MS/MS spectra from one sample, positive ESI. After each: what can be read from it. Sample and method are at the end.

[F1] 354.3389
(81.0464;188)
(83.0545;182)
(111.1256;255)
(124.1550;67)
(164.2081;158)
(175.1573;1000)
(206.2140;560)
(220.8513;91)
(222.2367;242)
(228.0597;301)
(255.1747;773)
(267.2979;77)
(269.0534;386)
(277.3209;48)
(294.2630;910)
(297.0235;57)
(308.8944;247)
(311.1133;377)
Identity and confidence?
Ion formula probably C22H44NO2+. This scan alone may not settle the call. Much of the strong signal is not assigned to this ion. Observed at 13.1 min.

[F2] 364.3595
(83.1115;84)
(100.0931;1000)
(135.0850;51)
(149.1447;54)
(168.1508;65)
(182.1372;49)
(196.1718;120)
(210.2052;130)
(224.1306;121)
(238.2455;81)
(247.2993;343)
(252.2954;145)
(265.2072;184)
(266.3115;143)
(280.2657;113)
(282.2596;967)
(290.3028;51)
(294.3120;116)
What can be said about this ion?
Ion formula probably C24H46NO+. This scan alone may not settle the call. Much of the strong signal is not assigned to this ion. Observed at 13.1 min.

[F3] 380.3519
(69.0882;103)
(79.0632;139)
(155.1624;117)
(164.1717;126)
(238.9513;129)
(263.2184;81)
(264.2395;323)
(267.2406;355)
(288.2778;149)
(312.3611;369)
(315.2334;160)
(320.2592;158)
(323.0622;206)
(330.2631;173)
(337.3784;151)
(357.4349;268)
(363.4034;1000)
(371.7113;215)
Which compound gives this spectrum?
Ion formula probably C22H47NNaO2+. Another ion of the same compound would help confirm this. Much of the strong signal is not assigned to this ion. Observed at 13.1 min.

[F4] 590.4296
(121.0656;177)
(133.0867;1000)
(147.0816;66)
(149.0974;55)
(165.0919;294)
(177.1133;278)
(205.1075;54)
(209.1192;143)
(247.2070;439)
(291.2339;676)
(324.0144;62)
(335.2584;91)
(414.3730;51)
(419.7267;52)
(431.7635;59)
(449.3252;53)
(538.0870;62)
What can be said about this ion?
Tentatively CCCCCCCCCc1ccc(OCCOCCOCCOCCOCCOCCOCCOCCO)cc1 or a related isomer (C31H56O9, [M+NH4]+). Estimated probability 0.52. Observed at 13.2 min.
Annotated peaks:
- 121.0656 C8H9O+
- 147.0816 C10H11O+
- 149.0974 C10H13O+
- 165.0919 C10H13O2+
- 205.1075 C9H17O5+
- 209.1192 C12H17O3+
- 247.2070 C17H27O+
- 291.2339 C19H31O2+
Structure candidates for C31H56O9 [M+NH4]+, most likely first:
- CCCCCCCCCc1ccc(OCCOCCOCCOCCOCCOCCOCCOCCO)cc1: 0.34
- CCC(C)CCC(CC)c1ccc(OCCOCCOCCOCCOCCOCCOCCOCCO)cc1: 0.04
- CCCCCCC(C)(C)c1ccc(OCCOCCOCCOCCOCCOCCOCCOCCO)cc1: 0.04
- CCCCC(CCCC)c1ccc(OCCOCCOCCOCCOCCOCCOCCOCCO)cc1: 0.03
- not listed: 0.55

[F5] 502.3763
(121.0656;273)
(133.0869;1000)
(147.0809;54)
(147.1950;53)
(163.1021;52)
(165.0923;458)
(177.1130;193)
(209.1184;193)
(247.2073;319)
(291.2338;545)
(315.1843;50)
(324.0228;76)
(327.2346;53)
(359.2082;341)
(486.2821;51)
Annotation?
Tentatively CCCCCCCCCc1ccc(OCCOCCOCCOCCOCCOCCO)cc1 or a related isomer (C27H48O7, [M+NH4]+). Estimated probability 0.51. Observed at 13.2 min.
Annotated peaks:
- 121.0656 C8H9O+
- 147.0809 C10H11O+
- 165.0923 C10H13O2+
- 209.1184 C12H17O3+
- 247.2073 C17H27O+
- 359.2082 C18H31O7+ loss of C9H21N
Structure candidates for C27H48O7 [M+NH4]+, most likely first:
- CCCCCCCCCc1ccc(OCCOCCOCCOCCOCCOCCO)cc1: 0.37
- CCCCCCC(C)(C)c1ccc(OCCOCCOCCOCCOCCOCCO)cc1: 0.29
- CCC(C)CCC(CC)c1ccc(OCCOCCOCCOCCOCCOCCO)cc1: 0.04
- not listed: 0.30

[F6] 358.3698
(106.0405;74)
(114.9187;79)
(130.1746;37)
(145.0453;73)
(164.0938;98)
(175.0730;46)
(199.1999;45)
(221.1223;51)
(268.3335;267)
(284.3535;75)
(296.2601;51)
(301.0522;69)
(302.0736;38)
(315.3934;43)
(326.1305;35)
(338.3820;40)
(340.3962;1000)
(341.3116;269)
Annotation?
Ion formula probably C22H48NO2+. Observed at 13.2 min.

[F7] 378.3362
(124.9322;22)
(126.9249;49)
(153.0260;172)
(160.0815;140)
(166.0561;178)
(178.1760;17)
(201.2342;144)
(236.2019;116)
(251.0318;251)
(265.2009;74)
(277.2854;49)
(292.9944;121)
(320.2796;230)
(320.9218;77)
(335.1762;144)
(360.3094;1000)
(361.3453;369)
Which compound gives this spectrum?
Ion formula probably C22H45NNaO2+. Another ion of the same compound would help confirm this. Much of the strong signal is not assigned to this ion. Observed at 13.2 min.

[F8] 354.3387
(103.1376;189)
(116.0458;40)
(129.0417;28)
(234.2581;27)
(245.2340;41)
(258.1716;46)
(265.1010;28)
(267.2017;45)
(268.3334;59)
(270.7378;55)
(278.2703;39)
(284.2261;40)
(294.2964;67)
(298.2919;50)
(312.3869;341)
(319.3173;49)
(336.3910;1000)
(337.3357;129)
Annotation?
Ion formula probably C22H44NO2+. Much of the strong signal is not assigned to this ion. Observed at 13.2 min.

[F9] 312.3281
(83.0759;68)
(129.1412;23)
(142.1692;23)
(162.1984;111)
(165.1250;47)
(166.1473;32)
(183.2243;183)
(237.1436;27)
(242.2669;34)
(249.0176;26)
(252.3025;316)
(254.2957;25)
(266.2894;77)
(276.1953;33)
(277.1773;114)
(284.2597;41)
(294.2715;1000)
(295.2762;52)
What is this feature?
Ion formula probably C20H42NO+. This scan alone may not settle the call. Much of the strong signal is not assigned to this ion. Observed at 13.3 min.

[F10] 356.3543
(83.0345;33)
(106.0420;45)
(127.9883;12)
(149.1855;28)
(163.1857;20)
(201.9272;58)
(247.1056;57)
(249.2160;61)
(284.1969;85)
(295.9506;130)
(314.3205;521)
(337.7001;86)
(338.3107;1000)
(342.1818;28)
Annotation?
Ion formula probably C22H46NO2+. Much of the strong signal is not assigned to this ion. Observed at 13.3 min.

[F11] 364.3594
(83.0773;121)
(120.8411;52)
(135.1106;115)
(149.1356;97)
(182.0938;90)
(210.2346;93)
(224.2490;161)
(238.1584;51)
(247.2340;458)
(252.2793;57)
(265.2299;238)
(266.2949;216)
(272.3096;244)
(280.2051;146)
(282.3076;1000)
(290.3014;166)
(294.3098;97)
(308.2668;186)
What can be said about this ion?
Ion formula probably C24H46NO+. This scan alone may not settle the call. Much of the strong signal is not assigned to this ion. Observed at 13.3 min.

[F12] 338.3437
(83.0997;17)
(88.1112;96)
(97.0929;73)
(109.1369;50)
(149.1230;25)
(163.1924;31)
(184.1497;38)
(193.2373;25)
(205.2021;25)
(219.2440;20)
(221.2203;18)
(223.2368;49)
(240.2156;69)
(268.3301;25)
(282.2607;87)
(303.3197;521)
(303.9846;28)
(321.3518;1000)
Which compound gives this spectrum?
Composition C22H44NO+; not identified further. This scan alone may not settle the call. Much of the strong signal is not assigned to this ion. Observed at 13.3 min.

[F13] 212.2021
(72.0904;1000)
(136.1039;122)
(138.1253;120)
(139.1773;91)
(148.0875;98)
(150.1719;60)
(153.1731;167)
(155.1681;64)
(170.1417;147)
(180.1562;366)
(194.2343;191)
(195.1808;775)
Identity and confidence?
Composition C13H26NO+; not identified further. This scan alone may not settle the call. Much of the strong signal is not assigned to this ion. Observed at 13.3 min.

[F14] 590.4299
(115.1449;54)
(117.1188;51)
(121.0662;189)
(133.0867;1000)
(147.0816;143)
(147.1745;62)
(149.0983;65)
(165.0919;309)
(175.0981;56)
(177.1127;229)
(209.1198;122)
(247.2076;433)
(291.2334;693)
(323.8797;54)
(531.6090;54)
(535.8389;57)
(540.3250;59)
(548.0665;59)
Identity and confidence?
Tentatively CCCCCCCCCc1ccc(OCCOCCOCCOCCOCCOCCOCCOCCO)cc1 or a related isomer (C31H56O9, [M+NH4]+). Estimated probability 0.52. Observed at 13.4 min.
Annotated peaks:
- 121.0662 C8H9O+
- 147.0816 C10H11O+
- 165.0919 C10H13O2+
- 175.0981 C8H15O4+
- 247.2076 C17H27O+
- 291.2334 C19H31O2+
Structure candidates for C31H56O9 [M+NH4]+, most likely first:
- CCCCCCCCCc1ccc(OCCOCCOCCOCCOCCOCCOCCOCCO)cc1: 0.34
- CCC(C)CCC(CC)c1ccc(OCCOCCOCCOCCOCCOCCOCCOCCO)cc1: 0.04
- CCCCCCC(C)(C)c1ccc(OCCOCCOCCOCCOCCOCCOCCOCCO)cc1: 0.04
- CCCCC(CCCC)c1ccc(OCCOCCOCCOCCOCCOCCOCCOCCO)cc1: 0.03
- not listed: 0.55

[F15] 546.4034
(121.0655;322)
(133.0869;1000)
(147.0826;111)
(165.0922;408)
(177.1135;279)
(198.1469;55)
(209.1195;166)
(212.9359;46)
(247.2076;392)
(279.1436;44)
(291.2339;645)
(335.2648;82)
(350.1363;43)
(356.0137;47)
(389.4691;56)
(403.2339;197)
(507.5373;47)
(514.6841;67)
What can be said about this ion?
Tentatively CCCCCCCCCc1ccc(OCCOCCOCCOCCOCCOCCOCCO)cc1 or a related isomer (C29H52O8, [M+NH4]+). Estimated probability 0.51. Observed at 13.4 min.
Annotated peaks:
- 121.0655 C8H9O+
- 165.0922 C10H13O2+
- 247.2076 C17H27O+
- 291.2339 C19H31O2+
- 403.2339 C20H35O8+ loss of C9H21N
Structure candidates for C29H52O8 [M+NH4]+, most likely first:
- CCCCCCCCCc1ccc(OCCOCCOCCOCCOCCOCCOCCO)cc1: 0.21
- CCCCCCC(C)(C)c1ccc(OCCOCCOCCOCCOCCOCCOCCO)cc1: 0.17
- not listed: 0.62

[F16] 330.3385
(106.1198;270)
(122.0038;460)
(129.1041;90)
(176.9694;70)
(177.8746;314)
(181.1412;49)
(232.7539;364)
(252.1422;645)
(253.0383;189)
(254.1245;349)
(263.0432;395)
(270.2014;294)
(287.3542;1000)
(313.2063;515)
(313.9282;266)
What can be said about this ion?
Ion formula probably C20H44NO2+. Much of the strong signal is not assigned to this ion. Observed at 13.4 min.

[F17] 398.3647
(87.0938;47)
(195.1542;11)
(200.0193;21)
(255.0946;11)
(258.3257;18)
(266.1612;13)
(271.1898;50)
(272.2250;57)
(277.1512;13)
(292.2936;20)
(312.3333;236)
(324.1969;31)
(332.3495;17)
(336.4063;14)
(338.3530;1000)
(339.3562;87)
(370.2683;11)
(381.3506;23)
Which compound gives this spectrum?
Composition C24H48NO3+; not identified further. This scan alone may not settle the call. Observed at 13.4 min.

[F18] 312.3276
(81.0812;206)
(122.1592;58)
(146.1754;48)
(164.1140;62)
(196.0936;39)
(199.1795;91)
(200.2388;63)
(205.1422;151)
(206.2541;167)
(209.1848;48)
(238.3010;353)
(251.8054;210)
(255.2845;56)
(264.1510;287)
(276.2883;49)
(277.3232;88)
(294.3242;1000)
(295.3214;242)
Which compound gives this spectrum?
Ion formula probably C20H42NO+. This scan alone may not settle the call. Much of the strong signal is not assigned to this ion. Observed at 13.4 min.

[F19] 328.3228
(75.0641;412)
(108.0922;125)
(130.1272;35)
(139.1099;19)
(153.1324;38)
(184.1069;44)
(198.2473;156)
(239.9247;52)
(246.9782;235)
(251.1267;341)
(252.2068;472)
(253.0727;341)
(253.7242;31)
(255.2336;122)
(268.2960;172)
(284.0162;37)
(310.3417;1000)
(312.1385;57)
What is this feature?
Composition C20H42NO2+; not identified further. Much of the strong signal is not assigned to this ion. Observed at 13.5 min.

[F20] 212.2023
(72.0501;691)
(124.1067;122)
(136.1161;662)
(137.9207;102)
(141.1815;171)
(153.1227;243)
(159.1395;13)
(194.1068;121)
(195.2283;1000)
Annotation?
Ion formula probably C13H26NO+. Much of the strong signal is not assigned to this ion. Observed at 13.5 min.

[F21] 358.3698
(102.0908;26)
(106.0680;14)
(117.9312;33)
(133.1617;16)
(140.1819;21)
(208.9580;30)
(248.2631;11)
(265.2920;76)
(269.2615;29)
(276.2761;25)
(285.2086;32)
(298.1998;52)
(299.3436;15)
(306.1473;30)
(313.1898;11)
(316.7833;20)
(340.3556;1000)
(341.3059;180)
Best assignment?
Ion formula probably C22H48NO2+. Observed at 13.6 min.

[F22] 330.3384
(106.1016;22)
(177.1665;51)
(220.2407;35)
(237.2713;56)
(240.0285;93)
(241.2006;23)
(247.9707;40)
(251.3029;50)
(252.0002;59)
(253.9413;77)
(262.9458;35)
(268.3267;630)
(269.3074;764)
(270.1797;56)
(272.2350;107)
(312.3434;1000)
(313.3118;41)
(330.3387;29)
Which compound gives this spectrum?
Ion formula probably C20H44NO2+. Much of the strong signal is not assigned to this ion. Observed at 13.6 min.

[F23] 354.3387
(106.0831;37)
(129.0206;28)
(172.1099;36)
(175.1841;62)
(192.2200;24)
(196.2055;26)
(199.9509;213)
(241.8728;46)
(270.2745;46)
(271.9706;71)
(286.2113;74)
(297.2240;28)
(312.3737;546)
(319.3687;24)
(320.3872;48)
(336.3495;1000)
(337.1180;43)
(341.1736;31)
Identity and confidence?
Ion formula probably C22H44NO2+. Much of the strong signal is not assigned to this ion. Observed at 13.6 min.

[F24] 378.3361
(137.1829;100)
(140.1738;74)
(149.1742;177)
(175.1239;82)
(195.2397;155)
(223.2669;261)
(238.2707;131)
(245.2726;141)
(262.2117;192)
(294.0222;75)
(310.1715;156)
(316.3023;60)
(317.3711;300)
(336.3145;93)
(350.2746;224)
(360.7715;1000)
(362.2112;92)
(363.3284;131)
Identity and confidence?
Composition C22H45NNaO2+; not identified further. Another ion of the same compound would help confirm this. Much of the strong signal is not assigned to this ion. Observed at 13.6 min.

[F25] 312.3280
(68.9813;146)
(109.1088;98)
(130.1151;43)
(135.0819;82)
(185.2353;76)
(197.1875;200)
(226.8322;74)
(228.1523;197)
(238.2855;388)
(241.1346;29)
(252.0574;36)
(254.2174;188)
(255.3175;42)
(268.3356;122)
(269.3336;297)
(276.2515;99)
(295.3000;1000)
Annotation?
Ion formula probably C20H42NO+. Much of the strong signal is not assigned to this ion. Observed at 13.6 min.

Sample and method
Sample origin: Homo sapiens
Acquired on: LTQ Orbitrap Velos
Sample metadata: strain: HEK293T; time: 48 h; treatment: viral protein S plasmid; material: cells
Project: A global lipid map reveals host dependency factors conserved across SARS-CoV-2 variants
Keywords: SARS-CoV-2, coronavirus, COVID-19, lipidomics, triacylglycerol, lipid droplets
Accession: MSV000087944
